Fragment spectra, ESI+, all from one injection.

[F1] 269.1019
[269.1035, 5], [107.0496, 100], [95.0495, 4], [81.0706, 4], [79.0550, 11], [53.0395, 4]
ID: Ion C13H17O6+, likely [M+H]+ of C13H16O6; structure open. Estimated probability 0.70. CE 27.5.
Peak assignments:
m/z 79.0550 C6H7+
m/z 107.0496 C7H7O+
m/z 269.1035 precursor

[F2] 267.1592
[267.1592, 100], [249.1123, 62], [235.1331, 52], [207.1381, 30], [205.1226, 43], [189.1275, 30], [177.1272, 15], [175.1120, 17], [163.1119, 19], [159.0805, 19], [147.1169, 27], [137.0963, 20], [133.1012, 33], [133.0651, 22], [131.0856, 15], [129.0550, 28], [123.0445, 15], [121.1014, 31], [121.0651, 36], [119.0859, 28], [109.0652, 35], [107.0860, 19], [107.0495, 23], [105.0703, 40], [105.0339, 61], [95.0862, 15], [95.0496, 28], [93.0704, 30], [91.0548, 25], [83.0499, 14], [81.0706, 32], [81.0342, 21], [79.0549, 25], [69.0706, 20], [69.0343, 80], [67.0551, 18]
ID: Ion C15H23O4+, likely [M+H]+ of C15H22O4; structure open. Estimated probability 0.84. CE 27.5.
Peak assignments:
m/z 67.0551 C5H7+
m/z 69.0343 C4H5O+
m/z 69.0706 C5H9+
m/z 79.0549 C6H7+
m/z 81.0342 C5H5O+
m/z 81.0706 C6H9+
m/z 83.0499 C5H7O+
m/z 91.0548 C7H7+
m/z 93.0704 C7H9+
m/z 95.0496 C6H7O+
m/z 95.0862 C7H11+
m/z 105.0339 C7H5O+
m/z 105.0703 C8H9+
m/z 107.0495 C7H7O+
m/z 107.0860 C8H11+
m/z 109.0652 C7H9O+
m/z 119.0859 C9H11+
m/z 121.0651 C8H9O+
m/z 121.1014 C9H13+
m/z 123.0445 C7H7O2+
m/z 129.0550 C6H9O3+
m/z 131.0856 C10H11+
m/z 133.0651 C9H9O+
m/z 133.1012 C10H13+
m/z 137.0963 C9H13O+
m/z 147.1169 C11H15+
m/z 163.1119 C11H15O+
m/z 175.1120 C12H15O+
m/z 177.1272 C12H17O+
m/z 189.1275 C13H17O+
m/z 205.1226 C13H17O2+
m/z 207.1381 C13H19O2+
m/z 235.1331 C14H19O3+
m/z 267.1592 precursor

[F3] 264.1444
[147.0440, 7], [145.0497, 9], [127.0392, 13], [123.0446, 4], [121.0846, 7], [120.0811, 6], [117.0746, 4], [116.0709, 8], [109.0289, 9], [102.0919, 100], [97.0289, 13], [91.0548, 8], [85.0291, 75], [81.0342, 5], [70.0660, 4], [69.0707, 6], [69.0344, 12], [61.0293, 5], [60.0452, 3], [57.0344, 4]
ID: Ion C11H22NO6+, likely [M+H]+ of C11H21NO6; structure open. Estimated probability 0.85. CE 27.5.
Structure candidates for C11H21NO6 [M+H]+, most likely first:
CC(C)CC=NOC1OC(CO)C(O)C(O)C1O (in silico), p=0.15
CC(C)CC(=O)NC1OC(CO)C(O)C(O)C1O, p=0.03
other, p=0.82
Peak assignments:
m/z 61.0293 C2H5O2+
m/z 69.0344 C4H5O+
m/z 69.0707 C5H9+
m/z 81.0342 C5H5O+
m/z 85.0291 C4H5O2+
m/z 91.0548 C7H7+
m/z 97.0289 C5H5O2+
m/z 102.0919 C5H12NO+
m/z 109.0289 C6H5O2+
m/z 116.0709 C5H10NO2+
m/z 120.0811 C8H10N+
m/z 127.0392 C6H7O3+
m/z 145.0497 C6H9O4+
m/z 147.0440 C9H7O2+

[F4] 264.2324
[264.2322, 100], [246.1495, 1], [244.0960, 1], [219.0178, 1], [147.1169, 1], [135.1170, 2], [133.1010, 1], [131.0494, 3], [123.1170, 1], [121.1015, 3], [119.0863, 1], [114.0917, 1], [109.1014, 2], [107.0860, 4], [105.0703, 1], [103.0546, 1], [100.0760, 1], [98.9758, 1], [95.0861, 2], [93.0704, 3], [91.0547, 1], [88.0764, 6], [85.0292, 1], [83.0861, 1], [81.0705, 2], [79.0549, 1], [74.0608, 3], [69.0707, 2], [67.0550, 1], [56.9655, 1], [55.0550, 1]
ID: Ion C17H30NO+, likely [M+H]+ of C17H29NO; structure open. Estimated probability 0.84. CE 27.5.
Peak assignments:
m/z 55.0550 C4H7+
m/z 67.0550 C5H7+
m/z 69.0707 C5H9+
m/z 74.0608 C3H8NO+
m/z 79.0549 C6H7+
m/z 81.0705 C6H9+
m/z 83.0861 C6H11+
m/z 88.0764 C4H10NO+
m/z 91.0547 C7H7+
m/z 93.0704 C7H9+
m/z 95.0861 C7H11+
m/z 100.0760 C5H10NO+
m/z 103.0546 C8H7+
m/z 105.0703 C8H9+
m/z 107.0860 C8H11+
m/z 109.1014 C8H13+
m/z 114.0917 C6H12NO+
m/z 119.0863 C9H11+
m/z 121.1015 C9H13+
m/z 123.1170 C9H15+
m/z 133.1010 C10H13+
m/z 135.1170 C10H15+
m/z 147.1169 C11H15+
m/z 264.2322 precursor

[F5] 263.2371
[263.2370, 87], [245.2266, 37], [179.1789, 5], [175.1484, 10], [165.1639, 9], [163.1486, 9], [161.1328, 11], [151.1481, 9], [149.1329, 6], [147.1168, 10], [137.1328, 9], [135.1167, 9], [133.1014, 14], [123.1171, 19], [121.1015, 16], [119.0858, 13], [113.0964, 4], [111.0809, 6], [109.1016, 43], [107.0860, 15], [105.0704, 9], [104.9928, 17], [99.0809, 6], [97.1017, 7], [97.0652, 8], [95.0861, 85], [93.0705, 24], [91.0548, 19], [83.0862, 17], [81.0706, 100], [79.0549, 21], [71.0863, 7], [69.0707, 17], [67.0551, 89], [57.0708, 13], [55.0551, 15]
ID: The ion is C18H31O+. Estimated probability 1.00. CE 27.5.
Peak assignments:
m/z 55.0551 C4H7+
m/z 57.0708 C4H9+
m/z 67.0551 C5H7+
m/z 69.0707 C5H9+
m/z 71.0863 C5H11+
m/z 79.0549 C6H7+
m/z 81.0706 C6H9+
m/z 83.0862 C6H11+
m/z 91.0548 C7H7+
m/z 93.0705 C7H9+
m/z 95.0861 C7H11+
m/z 97.0652 C6H9O+
m/z 97.1017 C7H13+
m/z 99.0809 C6H11O+
m/z 105.0704 C8H9+
m/z 107.0860 C8H11+
m/z 109.1016 C8H13+
m/z 111.0809 C7H11O+
m/z 119.0858 C9H11+
m/z 121.1015 C9H13+
m/z 123.1171 C9H15+
m/z 133.1014 C10H13+
m/z 135.1167 C10H15+
m/z 137.1328 C10H17+
m/z 147.1168 C11H15+
m/z 149.1329 C11H17+
m/z 151.1481 C11H19+
m/z 161.1328 C12H17+
m/z 163.1486 C12H19+
m/z 165.1639 C12H21+
m/z 175.1484 C13H19+
m/z 179.1789 C13H23+
m/z 245.2266 C18H29+
m/z 263.2370 precursor

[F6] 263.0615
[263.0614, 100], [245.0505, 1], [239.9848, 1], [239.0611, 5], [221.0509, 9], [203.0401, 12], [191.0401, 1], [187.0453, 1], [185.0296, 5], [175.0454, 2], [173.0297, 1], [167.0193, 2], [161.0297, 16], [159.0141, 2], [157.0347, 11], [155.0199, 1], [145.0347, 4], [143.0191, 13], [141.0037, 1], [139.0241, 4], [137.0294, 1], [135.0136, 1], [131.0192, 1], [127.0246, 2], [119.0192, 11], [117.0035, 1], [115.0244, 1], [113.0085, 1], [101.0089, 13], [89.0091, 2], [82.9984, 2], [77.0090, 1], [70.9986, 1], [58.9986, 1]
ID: Precursor loses C2H2O to 221.0509, C2H4O2 to 203.0401, C6H10O5 to 101.0089, C6H12O6 to 82.9984. CE 27.5.

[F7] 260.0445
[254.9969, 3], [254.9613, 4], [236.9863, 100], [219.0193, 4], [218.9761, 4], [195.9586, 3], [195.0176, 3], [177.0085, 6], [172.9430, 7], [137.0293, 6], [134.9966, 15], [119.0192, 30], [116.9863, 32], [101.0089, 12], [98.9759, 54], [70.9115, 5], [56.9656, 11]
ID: Likely inorganic or metal-containing ion. Estimated probability 0.80. CE 27.5.

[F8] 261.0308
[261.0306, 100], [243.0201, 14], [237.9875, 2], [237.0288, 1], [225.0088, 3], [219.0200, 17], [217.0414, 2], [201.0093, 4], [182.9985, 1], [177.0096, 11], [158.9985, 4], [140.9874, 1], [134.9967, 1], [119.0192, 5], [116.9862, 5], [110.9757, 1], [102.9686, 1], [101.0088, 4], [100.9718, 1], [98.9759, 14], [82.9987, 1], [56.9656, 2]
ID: Precursor loses H2O to 243.0201, C2H2O to 219.0200, CO2 to 217.0414, C2H4O2 to 201.0093. CE 27.5.

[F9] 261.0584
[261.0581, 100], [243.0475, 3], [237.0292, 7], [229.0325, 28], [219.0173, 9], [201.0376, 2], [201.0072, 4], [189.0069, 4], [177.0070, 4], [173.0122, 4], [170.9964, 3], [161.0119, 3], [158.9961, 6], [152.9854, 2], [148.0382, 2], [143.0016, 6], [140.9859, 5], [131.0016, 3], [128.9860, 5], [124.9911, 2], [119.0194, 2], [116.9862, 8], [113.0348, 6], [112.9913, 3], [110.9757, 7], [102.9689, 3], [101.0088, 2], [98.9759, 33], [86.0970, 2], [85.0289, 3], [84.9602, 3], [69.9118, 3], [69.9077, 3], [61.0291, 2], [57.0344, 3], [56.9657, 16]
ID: Precursor loses CH4O to 229.0325. Fragments with one fitting formula: 113.0348 C4H5N2O2+, 85.0289 C4H5O2+, 61.0291 C2H5O2+, 57.0344 C3H5O+. CE 27.5.

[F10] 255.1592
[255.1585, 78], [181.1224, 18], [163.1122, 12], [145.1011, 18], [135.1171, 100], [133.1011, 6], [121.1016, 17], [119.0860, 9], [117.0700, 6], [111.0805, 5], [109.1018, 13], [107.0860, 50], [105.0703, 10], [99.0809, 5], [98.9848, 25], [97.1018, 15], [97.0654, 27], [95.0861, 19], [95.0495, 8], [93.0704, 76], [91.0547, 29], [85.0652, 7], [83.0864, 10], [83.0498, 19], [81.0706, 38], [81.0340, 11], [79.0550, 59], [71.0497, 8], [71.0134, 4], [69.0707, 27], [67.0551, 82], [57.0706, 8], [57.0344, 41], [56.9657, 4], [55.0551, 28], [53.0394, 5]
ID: Ion C14H23O4+, likely [M+H]+ of C14H22O4; structure open. Estimated probability 0.72. CE 27.5.
Peak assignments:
m/z 53.0394 C4H5+
m/z 55.0551 C4H7+
m/z 57.0344 C3H5O+
m/z 57.0706 C4H9+
m/z 67.0551 C5H7+
m/z 69.0707 C5H9+
m/z 71.0497 C4H7O+
m/z 79.0550 C6H7+
m/z 81.0340 C5H5O+
m/z 81.0706 C6H9+
m/z 83.0498 C5H7O+
m/z 83.0864 C6H11+
m/z 85.0652 C5H9O+
m/z 91.0547 C7H7+
m/z 93.0704 C7H9+
m/z 95.0495 C6H7O+
m/z 95.0861 C7H11+
m/z 97.0654 C6H9O+
m/z 97.1018 C7H13+
m/z 99.0809 C6H11O+
m/z 105.0703 C8H9+
m/z 107.0860 C8H11+
m/z 109.1018 C8H13+
m/z 111.0805 C7H11O+
m/z 117.0700 C9H9+
m/z 119.0860 C9H11+
m/z 121.1016 C9H13+
m/z 133.1011 C10H13+
m/z 135.1171 C10H15+
m/z 145.1011 C11H13+
m/z 163.1122 C11H15O+
m/z 181.1224 C11H17O2+
m/z 255.1585 precursor

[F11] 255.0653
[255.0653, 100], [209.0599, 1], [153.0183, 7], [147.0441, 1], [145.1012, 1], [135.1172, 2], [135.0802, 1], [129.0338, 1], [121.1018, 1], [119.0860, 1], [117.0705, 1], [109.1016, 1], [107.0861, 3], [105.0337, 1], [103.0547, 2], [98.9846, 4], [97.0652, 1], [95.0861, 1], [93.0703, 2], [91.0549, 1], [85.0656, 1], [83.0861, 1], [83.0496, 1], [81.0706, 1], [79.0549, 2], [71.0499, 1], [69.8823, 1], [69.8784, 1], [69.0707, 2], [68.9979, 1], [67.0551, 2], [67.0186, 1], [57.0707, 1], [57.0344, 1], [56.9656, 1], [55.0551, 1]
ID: [M+H]+ of C15H10O4, probably Chrysin, O=c1cc(-c2ccccc2)oc2cc(O)cc(O)c12. CE 27.5.

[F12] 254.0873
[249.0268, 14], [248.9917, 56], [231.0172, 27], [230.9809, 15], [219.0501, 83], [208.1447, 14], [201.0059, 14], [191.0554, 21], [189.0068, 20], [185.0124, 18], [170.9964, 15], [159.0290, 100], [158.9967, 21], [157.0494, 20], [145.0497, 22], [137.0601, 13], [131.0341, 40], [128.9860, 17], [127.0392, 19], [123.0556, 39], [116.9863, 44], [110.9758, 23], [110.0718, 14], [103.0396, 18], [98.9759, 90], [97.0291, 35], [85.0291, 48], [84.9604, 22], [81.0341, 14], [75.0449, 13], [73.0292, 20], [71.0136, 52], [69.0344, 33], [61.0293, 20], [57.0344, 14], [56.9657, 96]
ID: Best ion formula, uncertain: C8H16NO8+. CE 27.5.

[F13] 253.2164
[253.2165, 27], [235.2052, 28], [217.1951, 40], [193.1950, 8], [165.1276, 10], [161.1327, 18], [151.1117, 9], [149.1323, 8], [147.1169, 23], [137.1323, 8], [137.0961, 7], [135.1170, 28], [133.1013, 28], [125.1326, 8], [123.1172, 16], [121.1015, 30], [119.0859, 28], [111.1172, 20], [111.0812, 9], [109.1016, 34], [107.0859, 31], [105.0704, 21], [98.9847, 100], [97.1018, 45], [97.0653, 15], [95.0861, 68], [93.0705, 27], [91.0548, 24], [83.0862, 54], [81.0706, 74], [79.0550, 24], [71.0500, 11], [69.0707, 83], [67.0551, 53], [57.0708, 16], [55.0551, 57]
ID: The ion is C16H29O2+. Estimated probability 1.00. CE 27.5.
Peak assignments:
m/z 55.0551 C4H7+
m/z 57.0708 C4H9+
m/z 67.0551 C5H7+
m/z 69.0707 C5H9+
m/z 71.0500 C4H7O+
m/z 79.0550 C6H7+
m/z 81.0706 C6H9+
m/z 83.0862 C6H11+
m/z 91.0548 C7H7+
m/z 93.0705 C7H9+
m/z 95.0861 C7H11+
m/z 97.0653 C6H9O+
m/z 97.1018 C7H13+
m/z 105.0704 C8H9+
m/z 107.0859 C8H11+
m/z 109.1016 C8H13+
m/z 111.0812 C7H11O+
m/z 111.1172 C8H15+
m/z 119.0859 C9H11+
m/z 121.1015 C9H13+
m/z 123.1172 C9H15+
m/z 125.1326 C9H17+
m/z 133.1013 C10H13+
m/z 135.1170 C10H15+
m/z 137.0961 C9H13O+
m/z 137.1323 C10H17+
m/z 149.1323 C11H17+
m/z 151.1117 C10H15O+
m/z 165.1276 C11H17O+
m/z 193.1950 C14H25+
m/z 217.1951 C16H25+
m/z 235.2052 C16H27O+
m/z 253.2165 precursor

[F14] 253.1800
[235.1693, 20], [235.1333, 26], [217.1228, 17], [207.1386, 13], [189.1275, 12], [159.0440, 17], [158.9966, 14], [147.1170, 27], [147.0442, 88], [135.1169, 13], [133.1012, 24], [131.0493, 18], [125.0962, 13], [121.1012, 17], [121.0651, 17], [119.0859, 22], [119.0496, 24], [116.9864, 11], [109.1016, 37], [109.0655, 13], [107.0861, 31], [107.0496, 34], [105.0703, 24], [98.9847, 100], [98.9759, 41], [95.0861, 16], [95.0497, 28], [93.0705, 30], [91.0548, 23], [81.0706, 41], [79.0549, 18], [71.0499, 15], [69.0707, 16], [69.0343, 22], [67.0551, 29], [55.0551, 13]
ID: Ion C15H25O3+, likely [M+H]+ of C15H24O3; structure open. Estimated probability 0.92. CE 27.5.
Peak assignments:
m/z 55.0551 C4H7+
m/z 67.0551 C5H7+
m/z 69.0343 C4H5O+
m/z 69.0707 C5H9+
m/z 71.0499 C4H7O+
m/z 79.0549 C6H7+
m/z 81.0706 C6H9+
m/z 91.0548 C7H7+
m/z 93.0705 C7H9+
m/z 95.0497 C6H7O+
m/z 95.0861 C7H11+
m/z 105.0703 C8H9+
m/z 107.0496 C7H7O+
m/z 107.0861 C8H11+
m/z 109.0655 C7H9O+
m/z 109.1016 C8H13+
m/z 119.0496 C8H7O+
m/z 119.0859 C9H11+
m/z 121.0651 C8H9O+
m/z 121.1012 C9H13+
m/z 125.0962 C8H13O+
m/z 131.0493 C9H7O+
m/z 133.1012 C10H13+
m/z 135.1169 C10H15+
m/z 147.1170 C11H15+
m/z 189.1275 C13H17O+
m/z 207.1386 C13H19O2+
m/z 235.1693 C15H23O2+

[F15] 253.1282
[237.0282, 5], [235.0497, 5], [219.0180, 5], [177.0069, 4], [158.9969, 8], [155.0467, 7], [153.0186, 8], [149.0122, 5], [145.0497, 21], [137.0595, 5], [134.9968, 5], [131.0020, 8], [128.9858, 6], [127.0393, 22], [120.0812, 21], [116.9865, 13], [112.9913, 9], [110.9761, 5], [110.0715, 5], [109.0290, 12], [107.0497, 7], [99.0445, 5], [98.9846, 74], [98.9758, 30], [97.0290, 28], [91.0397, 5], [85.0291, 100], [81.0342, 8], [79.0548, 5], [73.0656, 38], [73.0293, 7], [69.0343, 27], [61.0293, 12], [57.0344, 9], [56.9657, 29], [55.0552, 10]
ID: Precursor loses C6H12O6 to 73.0656. Fragments with one fitting formula: 120.0812 C8H10N+, 109.0290 C6H5O2+, 107.0497 C7H7O+, 97.0290 C5H5O2+, 91.0397 C3H7O3+, 85.0291 C4H5O2+, 81.0342 C5H5O+, 73.0656 C4H9O+, 73.0293 C3H5O2+, 69.0343 C4H5O+. Possible markers: 120.0812 (phenylalanine immonium). CE 27.5.

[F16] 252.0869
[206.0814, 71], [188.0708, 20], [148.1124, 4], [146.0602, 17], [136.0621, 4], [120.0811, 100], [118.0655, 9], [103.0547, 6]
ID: [M+H]+ of C12H13NO5, probably n-carboxyacetyl-d-phenylalanine, O=C(O)CC(=O)NC(Cc1ccccc1)C(=O)O. Estimated probability 0.75. CE 27.5.
Structure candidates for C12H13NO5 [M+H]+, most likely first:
n-carboxyacetyl-d-phenylalanine, O=C(O)CC(=O)NC(Cc1ccccc1)C(=O)O, p=0.75
other, p=0.25
Peak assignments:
m/z 103.0547 C8H7+
m/z 118.0655 C8H8N+
m/z 120.0811 C8H10N+ phenylalanine immonium
m/z 146.0602 C9H8NO+
m/z 188.0708 C11H10NO2+
m/z 206.0814 C11H12NO3+

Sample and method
Source given for the study: Salix chienii
Instrument: Q Exactive
Dataset: Reference metabolome of Salix chienii, several tissues, redundant spectra removed
